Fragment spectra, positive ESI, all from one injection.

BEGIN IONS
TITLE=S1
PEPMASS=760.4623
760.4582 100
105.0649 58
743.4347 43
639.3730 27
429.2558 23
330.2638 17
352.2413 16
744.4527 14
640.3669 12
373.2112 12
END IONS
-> Losses from the precursor: NH3 to 743.4347. Fragments with one fitting formula: 105.0649 C3H9N2O2+. Formula: undetermined. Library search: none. RT 1447 s.

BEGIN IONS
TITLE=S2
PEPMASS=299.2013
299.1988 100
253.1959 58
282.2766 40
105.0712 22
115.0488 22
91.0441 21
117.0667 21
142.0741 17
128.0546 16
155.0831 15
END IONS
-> Best ion formula, uncertain: C20H27O2+. Much of the strong signal is not assigned to this ion. RT 1449 s.

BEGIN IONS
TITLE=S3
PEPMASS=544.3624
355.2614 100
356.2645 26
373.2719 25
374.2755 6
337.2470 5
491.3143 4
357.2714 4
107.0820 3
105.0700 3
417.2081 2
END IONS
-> Likely formula C32H46O6 ([M+NH4]+, ion C32H50NO6+). Class: Steroids and steroid derivatives. RT 1464 s.
Peaks: 373.2719 = C24H37O3+; 355.2614 = C24H35O2+

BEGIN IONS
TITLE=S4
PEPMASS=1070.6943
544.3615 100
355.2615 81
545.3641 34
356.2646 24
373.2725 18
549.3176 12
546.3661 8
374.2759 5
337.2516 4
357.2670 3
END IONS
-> Best ion formula, uncertain: C64H96NO12+. This ion alone may not settle the call. Much of the strong signal is not assigned to this ion. RT 1468 s.

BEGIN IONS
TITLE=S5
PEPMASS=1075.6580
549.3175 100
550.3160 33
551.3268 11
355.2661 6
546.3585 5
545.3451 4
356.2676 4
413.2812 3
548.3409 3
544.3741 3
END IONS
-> Best ion formula, uncertain: C64H92NaO12+. This ion alone may not settle the call. Much of the strong signal is not assigned to this ion. RT 1471 s.

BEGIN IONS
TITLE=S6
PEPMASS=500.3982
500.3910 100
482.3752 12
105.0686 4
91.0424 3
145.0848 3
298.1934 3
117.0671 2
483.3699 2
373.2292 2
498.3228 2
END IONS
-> Losses from the precursor: NH3 to 483.3699. Formula: undetermined. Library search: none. RT 1474 s.

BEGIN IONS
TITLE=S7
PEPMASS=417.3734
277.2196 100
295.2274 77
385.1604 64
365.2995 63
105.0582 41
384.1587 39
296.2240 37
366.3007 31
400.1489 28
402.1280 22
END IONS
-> Best ion formula, uncertain: C28H49O2+. Much of the strong signal is not assigned to this ion. RT 1490 s.

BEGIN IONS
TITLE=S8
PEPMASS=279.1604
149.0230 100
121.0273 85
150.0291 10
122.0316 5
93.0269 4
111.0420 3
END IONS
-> Best ion formula, uncertain: C16H23O4+. The call may need more than this one scan. RT 1497 s.
Peaks: 149.0230 = C8H5O3+
Possible structures for C16H22O4 [M+H]+ (probability): Dibutyl phthalate, CCCCOC(=O)c1ccccc1C(=O)OCCCC: 30%; Diisobutyl phthalate, CC(C)COC(=O)c1ccccc1C(=O)OCC(C)C: 7%; not listed: 63%

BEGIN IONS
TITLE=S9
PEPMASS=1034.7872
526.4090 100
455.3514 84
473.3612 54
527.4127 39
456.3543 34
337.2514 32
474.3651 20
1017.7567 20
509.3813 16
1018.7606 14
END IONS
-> Likely formula C30H52O6 ([2M+NH4]+, ion C60H108NO12+). Class: Steroids and steroid derivatives. This ion alone may not settle the call. RT 1500 s.
Peaks: 1018.7606 = C59H104NO12+ (loss of CH4); 1017.7567 = C60H105O12+ (loss of NH3); 473.3612 = C30H49O4+; 455.3514 = C30H47O3+; 337.2514 = C24H33O+

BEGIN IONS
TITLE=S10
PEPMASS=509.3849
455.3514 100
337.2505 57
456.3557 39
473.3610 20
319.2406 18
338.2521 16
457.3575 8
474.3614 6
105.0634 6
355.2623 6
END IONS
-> Likely formula C30H52O6 ([M+H]+, ion C30H53O6+). RT 1501 s.

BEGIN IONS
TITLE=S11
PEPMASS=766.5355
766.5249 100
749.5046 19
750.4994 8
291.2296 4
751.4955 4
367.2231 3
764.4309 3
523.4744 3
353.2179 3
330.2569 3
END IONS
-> Losses from the precursor: NH3 to 749.5046. Formula: undetermined. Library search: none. RT 1504 s.

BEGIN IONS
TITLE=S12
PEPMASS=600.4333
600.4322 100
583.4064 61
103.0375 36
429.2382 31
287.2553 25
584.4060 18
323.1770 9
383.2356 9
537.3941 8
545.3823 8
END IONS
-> Losses from the precursor: NH3 to 583.4064. Formula: undetermined. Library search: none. RT 1506 s.

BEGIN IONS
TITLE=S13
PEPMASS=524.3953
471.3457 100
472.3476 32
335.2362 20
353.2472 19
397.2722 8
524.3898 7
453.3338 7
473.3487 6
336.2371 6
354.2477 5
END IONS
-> Best ion formula, uncertain: C30H54NO6+. RT 1512 s.
Peaks: 524.3898 = C30H54NO6+ precursor; 471.3457 = C30H47O4+ (loss of 2 H2O + NH3); 453.3338 = C30H45O3+ (loss of H9NO3)

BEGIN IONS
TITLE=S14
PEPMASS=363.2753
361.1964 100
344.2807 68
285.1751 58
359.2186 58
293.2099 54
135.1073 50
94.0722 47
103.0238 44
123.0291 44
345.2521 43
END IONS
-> Formula: undetermined. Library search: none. RT 1524 s.

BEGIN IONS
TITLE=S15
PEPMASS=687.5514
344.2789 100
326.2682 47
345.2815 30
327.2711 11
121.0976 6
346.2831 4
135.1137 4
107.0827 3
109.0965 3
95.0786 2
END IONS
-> Possibly a dimer of the ion at 344.2789. Formula candidates: C38H75N2O8+ 0.10. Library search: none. RT 1525 s.

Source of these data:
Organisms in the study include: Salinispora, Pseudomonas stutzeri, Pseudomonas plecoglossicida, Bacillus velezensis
MS platform: micrOTOF-Q II
Study design: Marine bacterial isolates were grown in A1 liquid medium and extracted with ethyl acetate for molecular networking. The runs cover different isolates plus a medium control.
Preparation in this study: Cultivation in A1 liquid medium, ethyl acetate extraction, LC-MS on micrOTOF-Q II.
This injection: material: culture extract; medium: A1 liquid medium; extract: ethyl acetate
Title: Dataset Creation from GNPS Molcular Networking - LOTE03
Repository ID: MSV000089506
